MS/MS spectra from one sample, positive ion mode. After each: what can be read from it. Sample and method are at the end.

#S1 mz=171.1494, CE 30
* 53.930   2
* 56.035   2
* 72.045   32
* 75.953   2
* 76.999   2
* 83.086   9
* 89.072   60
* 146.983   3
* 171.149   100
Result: C9H19N2O+; most likely C9H18N2O as [M+H]+. No structure assigned. Retention 66 s.
Peak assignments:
- 72.045 C3H6NO+ (loss of C6H13N)
- 83.086 C6H11+ (loss of C3H8N2O)
- 89.072 C3H9N2O+ (loss of C6H10)
- 171.149 precursor
Chance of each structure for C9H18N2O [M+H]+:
- 3-Cyclohexyl-1,1-dimethylurea, CN(C)C(=O)NC1CCCCC1: 28%
- other: 72%

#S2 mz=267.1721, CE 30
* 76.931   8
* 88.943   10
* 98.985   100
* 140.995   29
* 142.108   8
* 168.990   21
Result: Tentatively Tributyl phosphate, CCCCOP(=O)(OCCCC)OCCCC or a related isomer (C12H27O4P, [M+H]+). Class: Organic phosphoric acids and derivatives. The spectrum may be mixed. Retention 67 s.
Peak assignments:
- 98.985 H4O4P+
Chance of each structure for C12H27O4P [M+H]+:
- Tributyl phosphate, CCCCOP(=O)(OCCCC)OCCCC: 32%
- Triisobutyl phosphate, CC(C)COP(=O)(OCC(C)C)OCC(C)C: 4%
- other: 64%

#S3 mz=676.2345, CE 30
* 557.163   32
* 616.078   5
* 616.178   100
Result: Formula candidates: C43H34NO7+ (73% of fragment height). If right, neutral C43H33NO7, [M+H]+. Under C43H34NO7+: fragments: 616.178 C40H26NO6+, 557.163 C35H25O7+. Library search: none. Retention 68 s.

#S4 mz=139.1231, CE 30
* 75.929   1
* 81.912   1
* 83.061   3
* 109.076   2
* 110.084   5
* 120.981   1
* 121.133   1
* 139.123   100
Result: The ion is C8H15N2+. Retention 68 s.
Peak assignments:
- 83.061 C4H7N2+ (loss of C4H8)
- 109.076 C6H9N2+ (loss of C2H6)
- 139.123 precursor
Chance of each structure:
- C4mim, CCCCn1cc[n+](C)c1 as [M]+: 20%
- 5-butan-2-yl-2-methyl-1H-imidazole, CCC(C)c1cnc(C)[nH]1 as [M+H]+: 9%
- 5-butan-2-yl-1-methylimidazole, CCC(C)c1cncn1C as [M+H]+: 5%
- other: 66%

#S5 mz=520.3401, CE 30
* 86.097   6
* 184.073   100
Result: Likely the lipid LPC 18:2 (C26H50NO7P, [M+H]+). Retention 69 s.
Peak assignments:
- 86.097 C5H12N+
- 184.073 C5H15NO4P+

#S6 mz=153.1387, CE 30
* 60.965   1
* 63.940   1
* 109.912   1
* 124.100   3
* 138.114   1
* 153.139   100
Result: The ion is C9H17N2+. Retention 70 s.

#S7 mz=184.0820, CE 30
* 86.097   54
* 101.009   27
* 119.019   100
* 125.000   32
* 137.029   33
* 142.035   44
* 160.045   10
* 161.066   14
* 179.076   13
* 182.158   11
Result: Neutral losses: C3H6 to 142.035. No formula scored well. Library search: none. Retention 70 s.

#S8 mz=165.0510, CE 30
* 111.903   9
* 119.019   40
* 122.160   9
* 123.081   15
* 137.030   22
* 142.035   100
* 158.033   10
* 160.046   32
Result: Probably not a sample metabolite as such: magnesium adduct ion, MgC6H9N2O2+. Retention 72 s.

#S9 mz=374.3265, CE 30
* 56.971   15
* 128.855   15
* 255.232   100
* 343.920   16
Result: Ion formula probably C21H44NO4+. Retention 72 s.
Peak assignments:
- 255.232 C16H31O2+

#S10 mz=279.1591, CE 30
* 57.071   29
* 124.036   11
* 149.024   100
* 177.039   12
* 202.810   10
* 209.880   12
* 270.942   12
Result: Tentatively Dibutyl phthalate, CCCCOC(=O)c1ccccc1C(=O)OCCCC or a related isomer (C16H22O4, [M+H]+). Retention 74 s.
Peak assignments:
- 57.071 C4H9+
- 149.024 C8H5O3+
Chance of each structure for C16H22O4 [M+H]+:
- Dibutyl phthalate, CCCCOC(=O)c1ccccc1C(=O)OCCCC: 49%
- Diisobutyl phthalate, CC(C)COC(=O)c1ccccc1C(=O)OCC(C)C: 18%
- MEHP, CCCCC(CC)COC(=O)c1ccccc1C(=O)O: 4%
- other: 29%

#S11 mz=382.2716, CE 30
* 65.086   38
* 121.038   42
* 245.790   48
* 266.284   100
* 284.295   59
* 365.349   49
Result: The ion is C18H41NO5P+. Retention 75 s.

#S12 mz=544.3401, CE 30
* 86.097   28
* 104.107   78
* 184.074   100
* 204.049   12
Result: A weak lead: LPC 20:4, C28H50NO7P, [M+H]+. Retention 78 s.
Peak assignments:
- 86.097 C5H12N+
- 104.107 C5H14NO+
- 184.074 C5H15NO4P+

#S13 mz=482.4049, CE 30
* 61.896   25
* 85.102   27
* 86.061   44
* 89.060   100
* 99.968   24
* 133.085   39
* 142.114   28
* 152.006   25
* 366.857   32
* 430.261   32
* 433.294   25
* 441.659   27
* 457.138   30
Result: The ion is C25H56NO7+. This scan alone may not settle the call. Much of the strong signal is not assigned to this ion. Retention 80 s.

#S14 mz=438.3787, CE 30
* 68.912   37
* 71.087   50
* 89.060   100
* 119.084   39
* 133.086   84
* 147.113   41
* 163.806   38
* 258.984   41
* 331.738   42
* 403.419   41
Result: The ion is C23H52NO6+. This scan alone may not settle the call. The spectrum may be mixed. Retention 80 s.

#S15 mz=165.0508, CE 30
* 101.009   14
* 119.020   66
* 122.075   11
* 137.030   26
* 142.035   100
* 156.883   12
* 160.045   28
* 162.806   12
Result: Probably not a sample metabolite as such: magnesium adduct ion, MgC6H9N2O2+. Retention 82 s.

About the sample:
Sample origin: Homo sapiens
MS platform: Thermo Q Exactive Orbitrap
Study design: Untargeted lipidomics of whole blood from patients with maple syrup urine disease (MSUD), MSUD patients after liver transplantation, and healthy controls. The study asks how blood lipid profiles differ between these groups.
Extract: methanol
Clinical group: healthy control
Material: whole blood
Method: reversed-phase C18, positive mode
Sample metadata: sample source: Whole blood
Study: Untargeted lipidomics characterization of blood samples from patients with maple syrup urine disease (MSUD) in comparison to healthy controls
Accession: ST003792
